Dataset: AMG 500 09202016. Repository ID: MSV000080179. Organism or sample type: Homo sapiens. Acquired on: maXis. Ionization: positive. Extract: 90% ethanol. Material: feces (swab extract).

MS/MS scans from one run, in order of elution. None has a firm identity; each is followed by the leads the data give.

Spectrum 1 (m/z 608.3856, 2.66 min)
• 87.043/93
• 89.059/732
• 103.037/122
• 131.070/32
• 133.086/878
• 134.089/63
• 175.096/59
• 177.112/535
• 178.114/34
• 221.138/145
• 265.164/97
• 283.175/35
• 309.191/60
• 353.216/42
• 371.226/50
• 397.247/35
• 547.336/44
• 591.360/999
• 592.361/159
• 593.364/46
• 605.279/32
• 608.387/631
Low-mass fragments fit 133.086 C6H13O3+, 89.059 C4H9O2+, 87.043 C4H7O2+. Commonly read as 133.086 (polyethylene glycol unit), 89.059 (polyethylene glycol unit), though other structures fit. Formula: undetermined. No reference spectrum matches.

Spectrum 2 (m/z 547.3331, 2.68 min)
• 87.043/161 = C4H7O2+
• 89.059/999 = C4H9O2+
• 90.062/40
• 103.040/39
• 131.069/80 = C6H11O3+
• 133.085/782 = C6H13O3+
• 134.088/95
• 175.097/37
• 177.111/366 = C8H17O4+
• 182.079/33
• 221.138/74 = C10H21O5+
• 244.097/56
• 309.191/61
• 325.163/37
• 327.202/40
• 371.227/34
• 547.337/136
[M+H]+ of C24H50O13; best candidate, uncertain: dodecaethylene glycol, OCCOCCOCCOCCOCCOCCOCCOCCOCCOCCOCCOCCO. (p = 0.69).
Chance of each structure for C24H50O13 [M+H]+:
  dodecaethylene glycol, OCCOCCOCCOCCOCCOCCOCCOCCOCCOCCOCCOCCO, p=69%
  none of these, p=31%

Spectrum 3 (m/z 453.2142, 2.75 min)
• 89.059/161
• 122.060/100 = C7H8NO+
• 124.081/62
• 130.065/151 = C9H8N+
• 133.086/113
• 134.061/82
• 150.054/999 = C8H8NO2+
• 152.070/135 = C8H10NO2+
• 159.092/102
• 249.103/193
• 263.118/169
• 273.101/50 = C18H13N2O+
• 281.128/423 = C17H17N2O2+
• 287.139/202 = C16H19N2O3+
• 304.166/739
• 305.169/93
• 318.126/52
• 336.134/111
• 450.245/202
• 450.747/173
• 451.220/122
• 453.214/305 = C24H29N4O5+ (precursor)
Likely formula C24H28N4O5 ([M+H]+, ion C24H29N4O5+). (p = 0.72)

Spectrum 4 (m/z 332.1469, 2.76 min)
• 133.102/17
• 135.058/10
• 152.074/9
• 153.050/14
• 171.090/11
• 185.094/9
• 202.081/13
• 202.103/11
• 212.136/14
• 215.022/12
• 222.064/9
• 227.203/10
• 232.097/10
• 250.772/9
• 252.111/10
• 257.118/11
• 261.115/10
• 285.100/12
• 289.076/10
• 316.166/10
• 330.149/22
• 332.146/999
Ion formula C16H23NNaO5+; adduct and structure open. Another ion of the same compound would help confirm this.

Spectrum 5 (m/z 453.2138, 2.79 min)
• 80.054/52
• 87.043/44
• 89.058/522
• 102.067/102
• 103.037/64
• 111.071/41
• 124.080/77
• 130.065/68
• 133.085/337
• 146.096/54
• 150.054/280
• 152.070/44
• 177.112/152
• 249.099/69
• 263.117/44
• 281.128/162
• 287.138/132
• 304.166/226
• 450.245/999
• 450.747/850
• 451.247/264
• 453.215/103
Tentative composition C24H29N4O5+. This scan alone may not settle the call. Some main peaks are unassigned, so the spectrum may be mixed.

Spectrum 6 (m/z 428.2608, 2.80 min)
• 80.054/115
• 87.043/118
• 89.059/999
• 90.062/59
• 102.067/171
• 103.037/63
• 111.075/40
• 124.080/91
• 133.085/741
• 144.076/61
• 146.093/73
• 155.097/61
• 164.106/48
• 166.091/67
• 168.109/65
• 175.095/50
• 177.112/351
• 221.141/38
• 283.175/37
Low-mass fragments fit 133.085 C6H13O3+, 89.059 C4H9O2+. Commonly read as 133.085 (polyethylene glycol unit), 89.059 (polyethylene glycol unit), though other structures fit. Formula: undetermined. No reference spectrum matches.

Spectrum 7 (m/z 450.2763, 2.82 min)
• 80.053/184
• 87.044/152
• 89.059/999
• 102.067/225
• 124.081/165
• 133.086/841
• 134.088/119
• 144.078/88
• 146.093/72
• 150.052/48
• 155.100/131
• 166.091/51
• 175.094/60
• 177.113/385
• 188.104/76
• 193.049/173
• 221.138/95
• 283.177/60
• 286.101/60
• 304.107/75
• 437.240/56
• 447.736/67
Low-mass fragments fit 133.086 C6H13O3+, 89.059 C4H9O2+, 87.044 C4H7O2+. Commonly read as 133.086 (polyethylene glycol unit), 89.059 (polyethylene glycol unit), though other structures fit. Formula: undetermined. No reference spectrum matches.

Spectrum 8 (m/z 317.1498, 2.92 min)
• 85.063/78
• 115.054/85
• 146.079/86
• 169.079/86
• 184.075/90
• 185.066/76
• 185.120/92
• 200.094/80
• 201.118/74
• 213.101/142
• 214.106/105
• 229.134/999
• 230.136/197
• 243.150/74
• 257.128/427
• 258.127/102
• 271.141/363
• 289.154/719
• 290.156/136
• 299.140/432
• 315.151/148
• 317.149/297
Likely formula C17H20N2O4 ([M+H]+, ion C17H21N2O4+).

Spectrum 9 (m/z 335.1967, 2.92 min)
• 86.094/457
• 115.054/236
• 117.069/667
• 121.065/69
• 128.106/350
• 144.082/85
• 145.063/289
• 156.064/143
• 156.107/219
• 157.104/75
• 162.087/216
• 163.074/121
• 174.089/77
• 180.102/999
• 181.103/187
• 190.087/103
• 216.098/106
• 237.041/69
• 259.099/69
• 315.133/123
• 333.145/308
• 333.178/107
Tentative composition C18H27N2O4+.

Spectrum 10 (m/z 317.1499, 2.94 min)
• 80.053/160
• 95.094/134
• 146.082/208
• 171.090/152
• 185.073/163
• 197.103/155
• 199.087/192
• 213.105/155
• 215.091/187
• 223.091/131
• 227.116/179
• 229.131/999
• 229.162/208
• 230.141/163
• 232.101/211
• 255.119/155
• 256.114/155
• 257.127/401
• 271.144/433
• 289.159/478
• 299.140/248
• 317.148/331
Likely formula C17H20N2O4 ([M+H]+, ion C17H21N2O4+).

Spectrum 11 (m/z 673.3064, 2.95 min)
• 87.044/152 = C4H7O2+
• 89.058/260 = C4H9O2+
• 102.067/46
• 103.038/50 = C4H7O3+
• 113.058/36
• 124.079/55
• 131.071/68
• 133.085/466 = C6H13O3+
• 146.096/54
• 155.103/48 = C7H16NaO2+
• 177.111/264 = C8H17O4+
• 193.050/28
• 199.129/77 = C9H20NaO3+
• 221.138/78
• 243.152/36
• 265.169/32
• 287.146/29 = C12H24NaO6+
• 669.402/33
• 670.379/490
• 670.876/300
• 671.373/127
• 673.303/999 = C30H50NaO15+ (precursor)
Likely formula C30H50O15 ([M+Na]+, ion C30H50NaO15+). (p = 0.71)

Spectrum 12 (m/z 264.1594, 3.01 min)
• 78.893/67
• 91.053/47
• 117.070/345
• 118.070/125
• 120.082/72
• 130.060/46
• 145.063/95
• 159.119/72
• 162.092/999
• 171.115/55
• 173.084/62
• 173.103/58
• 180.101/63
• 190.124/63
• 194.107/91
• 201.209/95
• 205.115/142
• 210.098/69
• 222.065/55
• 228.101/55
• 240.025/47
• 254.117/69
Ion formula C15H22NO3+; adduct and structure open.

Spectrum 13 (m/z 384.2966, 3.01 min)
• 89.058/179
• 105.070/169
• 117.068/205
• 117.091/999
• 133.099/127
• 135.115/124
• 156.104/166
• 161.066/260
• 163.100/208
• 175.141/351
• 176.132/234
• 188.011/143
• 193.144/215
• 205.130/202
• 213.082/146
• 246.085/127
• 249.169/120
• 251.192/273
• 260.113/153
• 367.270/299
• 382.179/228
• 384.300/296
Low-mass fragments fit 117.091 C6H13O2+, 105.070 C8H9+. Formula: undetermined. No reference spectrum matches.

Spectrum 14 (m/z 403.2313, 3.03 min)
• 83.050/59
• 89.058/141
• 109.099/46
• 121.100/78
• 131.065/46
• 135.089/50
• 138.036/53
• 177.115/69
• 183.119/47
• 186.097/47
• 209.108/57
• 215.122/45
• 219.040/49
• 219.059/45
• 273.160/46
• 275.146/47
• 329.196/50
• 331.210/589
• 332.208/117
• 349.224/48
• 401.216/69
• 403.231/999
Low-mass fragments fit 121.100 C9H13+. Formula: undetermined. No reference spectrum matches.

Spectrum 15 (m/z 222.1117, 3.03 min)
• 92.058/63
• 117.069/219 = C9H9+
• 121.097/49
• 123.023/74
• 128.061/87
• 130.066/80
• 133.083/63
• 145.062/63
• 147.079/69
• 150.088/76
• 162.090/999 = C10H12NO+
• 163.078/69
• 163.096/63
• 165.048/63
• 165.067/98
• 166.053/105
• 175.119/85
• 196.971/60
Tentative composition C12H16NO3+. This scan alone may not settle the call. (p = 0.89)
